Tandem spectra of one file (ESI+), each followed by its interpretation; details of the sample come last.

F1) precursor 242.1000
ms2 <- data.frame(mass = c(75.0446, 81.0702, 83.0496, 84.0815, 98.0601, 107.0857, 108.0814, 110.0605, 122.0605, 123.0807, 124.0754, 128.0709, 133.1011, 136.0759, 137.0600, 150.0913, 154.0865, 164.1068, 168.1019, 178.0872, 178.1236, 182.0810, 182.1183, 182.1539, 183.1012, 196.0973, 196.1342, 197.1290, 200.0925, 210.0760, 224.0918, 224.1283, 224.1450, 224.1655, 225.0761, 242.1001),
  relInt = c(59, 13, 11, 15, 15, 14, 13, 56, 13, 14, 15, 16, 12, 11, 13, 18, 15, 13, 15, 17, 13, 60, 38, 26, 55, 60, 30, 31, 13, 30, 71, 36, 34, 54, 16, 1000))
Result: Tentative composition C9H17NNaO5+. A better scan would help confirm this. RT 2.9 min.

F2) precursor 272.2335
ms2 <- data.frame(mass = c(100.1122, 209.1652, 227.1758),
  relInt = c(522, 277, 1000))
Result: Tentative formulas, best first: C14H30N3O2+, score 0.81. If right, neutral C14H29N3O2, [M+H]+. Under C14H30N3O2+: peaks explained: 227.1758 C12H23N2O2+, 209.1652 C12H21N2O+, 100.1122 C6H14N+. Precursor loses C2H7N to 227.1758. RT 2.9 min.

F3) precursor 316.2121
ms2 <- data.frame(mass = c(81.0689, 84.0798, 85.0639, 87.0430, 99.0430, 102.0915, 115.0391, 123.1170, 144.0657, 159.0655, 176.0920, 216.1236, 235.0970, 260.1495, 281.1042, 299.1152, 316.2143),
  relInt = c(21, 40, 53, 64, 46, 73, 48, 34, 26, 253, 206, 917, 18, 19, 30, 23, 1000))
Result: [M+H]+ of C16H29NO5; best candidate, uncertain: COC(=O)CCC(=O)OCCN1C(C)(C)CC(O)CC1(C)C. RT 2.9 min.
Ranked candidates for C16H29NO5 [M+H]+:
- COC(=O)CCC(=O)OCCN1C(C)(C)CC(O)CC1(C)C, p=0.65
- C=C(CC(=O)OC)OOCCN1C(C)(C)CC(O)CC1(C)C, p=0.06
- COC(=O)CCC(=O)OCCN1C(C)(C)CCC(O)C1(C)C, p=0.03
- something else, p=0.26
Peak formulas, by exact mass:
- m/z 102.0915 C5H12NO+
- m/z 115.0391 C5H7O3+
- m/z 159.0655 C7H11O4+
- m/z 176.0920 C7H14NO4+
- m/z 216.1236 C10H18NO4+
- m/z 316.2143 precursor

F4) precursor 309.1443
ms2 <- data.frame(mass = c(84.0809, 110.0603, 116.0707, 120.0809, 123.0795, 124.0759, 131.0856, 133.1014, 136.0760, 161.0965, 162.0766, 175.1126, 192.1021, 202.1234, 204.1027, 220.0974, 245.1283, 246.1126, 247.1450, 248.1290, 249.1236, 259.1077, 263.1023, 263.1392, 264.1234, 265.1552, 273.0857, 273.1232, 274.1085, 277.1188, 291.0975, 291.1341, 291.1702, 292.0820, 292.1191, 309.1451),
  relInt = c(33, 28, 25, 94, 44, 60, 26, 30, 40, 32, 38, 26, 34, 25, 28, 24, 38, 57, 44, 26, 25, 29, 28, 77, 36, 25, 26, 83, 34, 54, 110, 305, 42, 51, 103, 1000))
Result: Ion C15H21N2O5+, likely [M+H]+ of C15H20N2O5; structure open. RT 2.9 min.
Peak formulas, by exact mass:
- m/z 84.0809 C5H10N+
- m/z 110.0603 C6H8NO+
- m/z 116.0707 C5H10NO2+
- m/z 120.0809 C8H10N+
- m/z 124.0759 C7H10NO+
- m/z 131.0856 C10H11+
- m/z 133.1014 C10H13+
- m/z 136.0760 C8H10NO+
- m/z 161.0965 C11H13O+
- m/z 162.0766 C6H12NO4+
- m/z 175.1126 C12H15O+
- m/z 192.1021 C11H14NO2+
- m/z 202.1234 C13H16NO+
- m/z 204.1027 C12H14NO2+
- m/z 220.0974 C12H14NO3+ loss of C3H7NO2
- m/z 245.1283 C14H17N2O2+ loss of CH2O2 + H2O
- m/z 246.1126 C14H16NO3+ loss of CH5NO2
- m/z 247.1450 C14H19N2O2+ loss of CH2O3
- m/z 248.1290 C14H18NO3+ loss of CH3NO2
- m/z 249.1236 C13H17N2O3+ loss of C2H4O2
- m/z 259.1077 C14H15N2O3+ loss of CH6O2
- m/z 263.1023 C13H15N2O4+ loss of C2H6O
- m/z 263.1392 C14H19N2O3+ loss of CH2O2
- m/z 264.1234 C14H18NO4+ loss of CH3NO
- m/z 265.1552 C14H21N2O3+ loss of CO2
- m/z 273.1232 C15H17N2O3+ loss of 2 H2O
- m/z 274.1085 C15H16NO4+ loss of H2O + NH3
- m/z 277.1188 C14H17N2O4+ loss of CH4O
- m/z 291.1341 C15H19N2O4+ loss of H2O
- m/z 292.1191 C15H18NO5+ loss of NH3
- m/z 309.1451 precursor

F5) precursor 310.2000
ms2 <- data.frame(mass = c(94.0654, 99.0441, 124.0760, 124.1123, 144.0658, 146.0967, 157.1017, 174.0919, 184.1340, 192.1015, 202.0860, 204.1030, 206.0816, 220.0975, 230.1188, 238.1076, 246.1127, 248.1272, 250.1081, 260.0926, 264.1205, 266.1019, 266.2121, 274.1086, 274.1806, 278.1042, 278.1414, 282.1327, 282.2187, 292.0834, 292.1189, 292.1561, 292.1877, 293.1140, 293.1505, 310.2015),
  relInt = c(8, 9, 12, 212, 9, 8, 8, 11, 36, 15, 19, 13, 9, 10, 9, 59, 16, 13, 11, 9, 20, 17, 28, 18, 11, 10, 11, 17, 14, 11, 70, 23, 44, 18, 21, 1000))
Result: By mass alone: 124.1123 C8H14N+, 124.0760 C7H10NO+. RT 2.9 min.

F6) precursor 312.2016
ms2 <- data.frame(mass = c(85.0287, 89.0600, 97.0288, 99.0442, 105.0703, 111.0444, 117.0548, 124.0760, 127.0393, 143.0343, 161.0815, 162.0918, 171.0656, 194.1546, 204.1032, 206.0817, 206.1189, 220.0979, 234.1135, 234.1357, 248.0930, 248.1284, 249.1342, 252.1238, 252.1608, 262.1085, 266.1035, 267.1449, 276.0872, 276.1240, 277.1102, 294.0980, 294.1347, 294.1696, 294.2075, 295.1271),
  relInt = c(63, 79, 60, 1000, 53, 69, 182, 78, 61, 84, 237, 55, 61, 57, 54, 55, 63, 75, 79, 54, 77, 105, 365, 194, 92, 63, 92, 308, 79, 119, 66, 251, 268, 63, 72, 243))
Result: Ion C13H30NO7+, likely [M+NH4]+ of C13H26O7; structure open. Class: Carboxylic acids and derivatives. A better scan would help confirm this. RT 3.0 min.
Ranked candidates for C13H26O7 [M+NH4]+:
- CCOC(=O)CCOCCOCCOCCOCCO, p=0.28
- CCOCCOCCOCCOCCOCCC(=O)O, p=0.20
- something else, p=0.52
Peak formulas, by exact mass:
- m/z 85.0287 C4H5O2+
- m/z 89.0600 C4H9O2+
- m/z 97.0288 C5H5O2+
- m/z 99.0442 C5H7O2+
- m/z 105.0703 C8H9+
- m/z 111.0444 C6H7O2+
- m/z 117.0548 C5H9O3+
- m/z 127.0393 C6H7O3+
- m/z 143.0343 C6H7O4+
- m/z 161.0815 C7H13O4+
- m/z 162.0918 C10H12NO+
- m/z 171.0656 C8H11O4+
- m/z 194.1546 C12H20NO+
- m/z 249.1342 C11H21O6+ loss of C2H9NO
- m/z 267.1449 C11H23O7+ loss of C2H7N

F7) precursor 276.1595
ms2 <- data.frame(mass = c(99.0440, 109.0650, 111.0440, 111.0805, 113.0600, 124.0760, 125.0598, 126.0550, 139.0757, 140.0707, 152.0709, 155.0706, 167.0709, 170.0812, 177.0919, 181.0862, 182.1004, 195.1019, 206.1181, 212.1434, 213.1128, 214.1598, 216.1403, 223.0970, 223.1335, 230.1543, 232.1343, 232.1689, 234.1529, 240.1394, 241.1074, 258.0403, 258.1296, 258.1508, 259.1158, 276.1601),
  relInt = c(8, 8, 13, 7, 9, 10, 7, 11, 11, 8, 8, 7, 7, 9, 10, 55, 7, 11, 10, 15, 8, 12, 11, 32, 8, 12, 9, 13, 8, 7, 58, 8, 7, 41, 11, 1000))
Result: Tentative composition C16H22NO3+. RT 3.0 min.
Ranked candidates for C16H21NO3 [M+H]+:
- Annotine, CC12CC34C5CCCN3CC=CC4(O)C1CC5OC2=O, p=0.20
- O=C1CC2=C(CCCN3CCC4=CCC(O)CC423)CO1, p=0.03
- something else, p=0.77
Peak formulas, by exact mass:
- m/z 99.0440 C5H7O2+
- m/z 109.0650 C7H9O+
- m/z 111.0440 C6H7O2+
- m/z 111.0805 C7H11O+
- m/z 113.0600 C6H9O2+
- m/z 124.0760 C7H10NO+
- m/z 125.0598 C7H9O2+
- m/z 126.0550 C6H8NO2+
- m/z 139.0757 C8H11O2+
- m/z 140.0707 C7H10NO2+
- m/z 152.0709 C8H10NO2+
- m/z 155.0706 C8H11O3+
- m/z 167.0709 C9H11O3+
- m/z 170.0812 C8H12NO3+
- m/z 177.0919 C11H13O2+ loss of C5H9NO
- m/z 181.0862 C10H13O3+ loss of C6H9N
- m/z 195.1019 C11H15O3+ loss of C5H7N
- m/z 206.1181 C12H16NO2+ loss of C4H6O
- m/z 212.1434 C15H18N+ loss of CH2O2 + H2O
- m/z 214.1598 C15H20N+ loss of CH2O3
- m/z 223.1335 C13H19O3+ loss of C3H3N
- m/z 230.1543 C15H20NO+ loss of CH2O2
- m/z 232.1343 C14H18NO2+ loss of C2H4O
- m/z 240.1394 C16H18NO+ loss of 2 H2O
- m/z 276.1601 precursor

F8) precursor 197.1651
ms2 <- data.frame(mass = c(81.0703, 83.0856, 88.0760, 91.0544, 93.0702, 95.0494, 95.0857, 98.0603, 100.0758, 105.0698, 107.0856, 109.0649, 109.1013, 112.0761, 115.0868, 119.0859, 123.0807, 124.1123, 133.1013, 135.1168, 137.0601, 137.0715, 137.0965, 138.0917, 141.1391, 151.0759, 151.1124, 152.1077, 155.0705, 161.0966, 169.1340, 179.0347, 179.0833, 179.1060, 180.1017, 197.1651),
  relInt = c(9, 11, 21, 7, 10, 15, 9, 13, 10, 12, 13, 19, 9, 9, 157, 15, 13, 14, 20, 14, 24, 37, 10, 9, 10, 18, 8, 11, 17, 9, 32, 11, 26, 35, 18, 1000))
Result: Tentative composition C11H21N2O+. RT 3.0 min.
Peak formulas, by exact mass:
- m/z 81.0703 C6H9+
- m/z 83.0856 C6H11+
- m/z 88.0760 C4H10NO+
- m/z 91.0544 C7H7+
- m/z 93.0702 C7H9+
- m/z 95.0494 C6H7O+
- m/z 95.0857 C7H11+
- m/z 98.0603 C5H8NO+ loss of C6H13N
- m/z 100.0758 C5H10NO+ loss of C6H11N
- m/z 105.0698 C8H9+ loss of C3H12N2O
- m/z 107.0856 C8H11+ loss of C3H10N2O
- m/z 109.0649 C7H9O+ loss of C4H12N2
- m/z 109.1013 C8H13+ loss of C3H8N2O
- m/z 112.0761 C6H10NO+ loss of C5H11N
- m/z 115.0868 C5H11N2O+ loss of C6H10
- m/z 119.0859 C9H11+ loss of C2H10N2O
- m/z 123.0807 C8H11O+ loss of C3H10N2
- m/z 124.1123 C8H14N+ loss of C3H7NO
- m/z 133.1013 C10H13+ loss of CH8N2O
- m/z 135.1168 C10H15+ loss of CH6N2O
- m/z 137.0965 C9H13O+ loss of C2H8N2
- m/z 138.0917 C8H12NO+ loss of C3H9N
- m/z 141.1391 C8H17N2+ loss of C3H4O
- m/z 151.1124 C10H15O+ loss of CH6N2
- m/z 152.1077 C9H14NO+ loss of C2H7N
- m/z 169.1340 C9H17N2O+ loss of C2H4
- m/z 197.1651 precursor

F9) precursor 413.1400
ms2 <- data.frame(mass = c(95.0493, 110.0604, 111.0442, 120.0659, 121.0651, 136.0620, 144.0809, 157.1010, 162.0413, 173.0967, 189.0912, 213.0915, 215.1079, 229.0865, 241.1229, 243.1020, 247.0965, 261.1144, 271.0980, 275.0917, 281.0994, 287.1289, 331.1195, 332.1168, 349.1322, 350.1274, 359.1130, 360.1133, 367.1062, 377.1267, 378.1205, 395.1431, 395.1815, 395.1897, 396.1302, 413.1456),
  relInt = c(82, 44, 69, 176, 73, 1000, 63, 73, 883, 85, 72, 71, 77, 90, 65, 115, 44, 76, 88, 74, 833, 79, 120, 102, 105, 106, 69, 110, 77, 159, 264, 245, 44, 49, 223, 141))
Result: By mass alone: 162.0413 C6H4N5O+, 157.1010 C12H13+, 144.0809 C10H10N+, 136.0620 C5H6N5+, 121.0651 C8H9O+, 120.0659 C4H10NO3+, 111.0442 C6H7O2+, 95.0493 C6H7O+. Possible markers: 136.0620 (protonated adenine). RT 3.0 min.

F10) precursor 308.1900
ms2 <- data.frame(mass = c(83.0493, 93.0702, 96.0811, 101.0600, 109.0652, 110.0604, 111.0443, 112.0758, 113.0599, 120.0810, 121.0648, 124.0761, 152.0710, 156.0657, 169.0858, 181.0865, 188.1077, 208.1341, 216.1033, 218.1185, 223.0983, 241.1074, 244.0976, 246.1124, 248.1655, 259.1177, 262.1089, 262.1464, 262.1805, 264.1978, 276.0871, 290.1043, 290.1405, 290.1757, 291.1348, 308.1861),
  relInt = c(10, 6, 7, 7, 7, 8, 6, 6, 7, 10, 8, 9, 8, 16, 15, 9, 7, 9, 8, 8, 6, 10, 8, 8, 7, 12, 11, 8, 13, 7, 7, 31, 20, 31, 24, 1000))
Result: By mass alone: 120.0810 C8H10N+, 101.0600 C5H9O2+, 96.0811 C6H10N+, 93.0702 C7H9+, 83.0493 C5H7O+. Possible markers: 120.0810 (phenylalanine immonium). RT 3.0 min.

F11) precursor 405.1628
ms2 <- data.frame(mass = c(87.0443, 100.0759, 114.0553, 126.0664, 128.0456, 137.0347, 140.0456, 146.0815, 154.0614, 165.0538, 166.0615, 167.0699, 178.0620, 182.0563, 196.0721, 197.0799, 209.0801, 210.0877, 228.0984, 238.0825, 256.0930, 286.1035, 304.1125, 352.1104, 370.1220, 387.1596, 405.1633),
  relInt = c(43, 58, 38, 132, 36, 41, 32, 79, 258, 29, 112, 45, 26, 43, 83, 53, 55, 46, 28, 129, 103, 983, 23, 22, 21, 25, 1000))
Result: Tentative formulas, best first: C15H25N4O9+, score 0.28. By mass alone: 154.0614 C6H8N3O2+, 146.0815 C6H12NO3+, 126.0664 C5H8N3O+, 100.0759 C5H10NO+. RT 3.0 min.

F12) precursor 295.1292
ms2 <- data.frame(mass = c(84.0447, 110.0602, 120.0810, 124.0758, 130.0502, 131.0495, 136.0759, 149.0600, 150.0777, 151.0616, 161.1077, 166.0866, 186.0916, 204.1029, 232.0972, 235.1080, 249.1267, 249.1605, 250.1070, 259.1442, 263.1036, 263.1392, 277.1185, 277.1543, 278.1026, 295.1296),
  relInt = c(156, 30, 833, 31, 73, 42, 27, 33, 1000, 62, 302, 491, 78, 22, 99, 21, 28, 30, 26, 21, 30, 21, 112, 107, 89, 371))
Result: Likely Glutamylphenylalanine, NC(CCC(=O)NC(Cc1ccccc1)C(=O)O)C(=O)O (C14H18N2O5, [M+H]+). Class: Carboxylic acids and derivatives. RT 3.0 min.
Ranked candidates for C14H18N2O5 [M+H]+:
- Glutamylphenylalanine, NC(CCC(=O)NC(Cc1ccccc1)C(=O)O)C(=O)O, p=0.76
- something else, p=0.24
Peak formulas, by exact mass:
- m/z 84.0447 C4H6NO+
- m/z 120.0810 C8H10N+ phenylalanine immonium
- m/z 130.0502 C5H8NO3+ (*C(=O)CCC(N)C(=O)O)
- m/z 131.0495 C9H7O+
- m/z 161.1077 C10H13N2+
- m/z 166.0866 C9H12NO2+ (*NC(Cc1ccccc1)C(=O)O)
- m/z 186.0916 C12H12NO+
- m/z 232.0972 C13H14NO3+ loss of CH5NO2
- m/z 277.1185 C14H17N2O4+ loss of H2O
- m/z 278.1026 C14H16NO5+ loss of NH3
- m/z 295.1296 precursor

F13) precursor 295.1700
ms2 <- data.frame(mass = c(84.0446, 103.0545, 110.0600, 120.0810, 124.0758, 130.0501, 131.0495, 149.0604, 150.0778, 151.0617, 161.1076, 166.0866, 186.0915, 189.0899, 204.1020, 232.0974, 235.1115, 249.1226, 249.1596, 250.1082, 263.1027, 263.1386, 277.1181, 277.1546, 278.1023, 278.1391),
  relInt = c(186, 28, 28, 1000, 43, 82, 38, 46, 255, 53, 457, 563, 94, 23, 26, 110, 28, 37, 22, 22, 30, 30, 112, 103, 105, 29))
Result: By mass alone: 161.1076 C10H13N2+, 150.0778 C6H8N5+, 120.0810 C8H10N+, 84.0446 C4H6NO+. Possible markers: 120.0810 (phenylalanine immonium), 84.0446 (glutamate or glutamine fragment). RT 3.0 min.

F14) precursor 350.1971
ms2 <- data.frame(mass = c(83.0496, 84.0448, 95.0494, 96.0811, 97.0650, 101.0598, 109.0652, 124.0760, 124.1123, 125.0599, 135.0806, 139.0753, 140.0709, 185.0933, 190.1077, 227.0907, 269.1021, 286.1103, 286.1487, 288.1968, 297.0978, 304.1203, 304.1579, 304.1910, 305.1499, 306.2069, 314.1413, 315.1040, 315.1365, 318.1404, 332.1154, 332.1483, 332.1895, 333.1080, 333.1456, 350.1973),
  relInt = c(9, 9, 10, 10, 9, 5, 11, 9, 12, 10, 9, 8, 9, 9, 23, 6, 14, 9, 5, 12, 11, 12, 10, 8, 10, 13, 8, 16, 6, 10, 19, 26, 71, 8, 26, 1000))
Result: Tentative composition C19H28NO5+. RT 3.0 min.

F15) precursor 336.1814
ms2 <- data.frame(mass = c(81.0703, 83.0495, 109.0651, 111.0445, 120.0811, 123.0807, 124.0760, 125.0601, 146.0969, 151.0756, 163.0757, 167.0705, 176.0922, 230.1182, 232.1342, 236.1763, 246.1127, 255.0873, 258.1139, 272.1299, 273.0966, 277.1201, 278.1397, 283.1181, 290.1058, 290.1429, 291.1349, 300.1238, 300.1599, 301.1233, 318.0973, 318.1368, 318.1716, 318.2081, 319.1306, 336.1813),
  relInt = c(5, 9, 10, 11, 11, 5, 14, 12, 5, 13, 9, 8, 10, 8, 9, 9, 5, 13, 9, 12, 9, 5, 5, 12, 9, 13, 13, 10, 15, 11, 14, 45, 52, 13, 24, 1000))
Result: Ion formula C18H26NO5+; adduct and structure open. A better scan would help confirm this. RT 3.1 min.
Peak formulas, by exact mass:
- m/z 81.0703 C6H9+
- m/z 83.0495 C5H7O+
- m/z 109.0651 C7H9O+
- m/z 111.0445 C6H7O2+
- m/z 120.0811 C8H10N+
- m/z 123.0807 C8H11O+
- m/z 124.0760 C7H10NO+
- m/z 125.0601 C7H9O2+
- m/z 146.0969 C10H12N+
- m/z 151.0756 C9H11O2+
- m/z 163.0757 C10H11O2+
- m/z 167.0705 C9H11O3+
- m/z 176.0922 C7H14NO4+
- m/z 230.1182 C14H16NO2+
- m/z 232.1342 C14H18NO2+
- m/z 246.1127 C14H16NO3+ loss of C4H10O2
- m/z 258.1139 C15H16NO3+ loss of C3H10O2
- m/z 278.1397 C15H20NO4+ loss of C3H6O
- m/z 300.1599 C18H22NO3+ loss of 2 H2O
- m/z 318.1716 C18H24NO4+ loss of H2O
- m/z 336.1813 precursor

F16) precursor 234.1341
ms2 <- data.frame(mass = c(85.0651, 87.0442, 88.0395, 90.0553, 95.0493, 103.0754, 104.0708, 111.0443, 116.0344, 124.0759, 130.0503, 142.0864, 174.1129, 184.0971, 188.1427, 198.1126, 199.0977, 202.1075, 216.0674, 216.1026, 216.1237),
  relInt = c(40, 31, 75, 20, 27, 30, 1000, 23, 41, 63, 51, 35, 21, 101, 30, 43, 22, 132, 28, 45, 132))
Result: [M+H]+ of C10H19NO5; best candidate, uncertain: Methyl pantothenate, COC(=O)CCNC(=O)C(O)C(C)(C)CO. Class: Carboxylic acids and derivatives. RT 3.1 min.
Ranked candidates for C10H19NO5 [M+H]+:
- Methyl pantothenate, COC(=O)CCNC(=O)C(O)C(C)(C)CO, p=0.62
- something else, p=0.38
Peak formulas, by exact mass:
- m/z 85.0651 C5H9O+
- m/z 88.0395 C3H6NO2+
- m/z 104.0708 C4H10NO2+
- m/z 116.0344 C4H6NO3+
- m/z 124.0759 C7H10NO+
- m/z 130.0503 C5H8NO3+
- m/z 184.0971 C9H14NO3+ loss of CH6O2
- m/z 198.1126 C10H16NO3+ loss of 2 H2O
- m/z 202.1075 C9H16NO4+ loss of CH4O
- m/z 216.1237 C10H18NO4+ loss of H2O

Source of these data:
Source given for the study: environmental samples
Acquired on: Q Exactive
Run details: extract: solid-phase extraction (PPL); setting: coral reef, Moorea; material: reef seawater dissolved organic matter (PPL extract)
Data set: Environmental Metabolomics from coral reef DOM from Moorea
